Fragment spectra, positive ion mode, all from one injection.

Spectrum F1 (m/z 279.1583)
m/z 279.1563 1000 [C16H23O4+ (precursor)] / 149.0232 615 [C8H5O3+] / 261.2205 129 / 261.1469 113 [C16H21O3+ (H2O lost)] / 221.1154 112 / 243.1370 106 [C16H19O2+ (2 H2O lost)] / 123.0801 104 [C8H11O+] / 191.1032 103 / 121.1011 102 [C9H13+] / 137.0961 101 [C9H13O+].
Result: Ion C16H23O4+, likely [M+H]+ of C16H22O4; structure open. (p = 1.00). Retention time: 14.2 min.
Candidates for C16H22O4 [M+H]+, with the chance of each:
- Dibutyl phthalate, CCCCOC(=O)c1ccccc1C(=O)OCCCC: 29%
- other: 71%

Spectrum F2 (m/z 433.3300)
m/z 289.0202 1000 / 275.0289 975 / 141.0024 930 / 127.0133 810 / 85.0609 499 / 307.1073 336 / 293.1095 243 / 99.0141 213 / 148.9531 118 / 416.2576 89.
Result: Tentative composition C27H45O4+. A better scan would help confirm this. Much of the strong signal is not assigned to this ion. Retention time: 14.3 min.

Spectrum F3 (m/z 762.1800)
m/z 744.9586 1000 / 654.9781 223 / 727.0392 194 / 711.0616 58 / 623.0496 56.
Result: Likely siloxane background ion. A better scan would help confirm this. (p = 0.93). Retention time: 14.5 min.

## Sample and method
MS platform: LTQ Velos ETD
This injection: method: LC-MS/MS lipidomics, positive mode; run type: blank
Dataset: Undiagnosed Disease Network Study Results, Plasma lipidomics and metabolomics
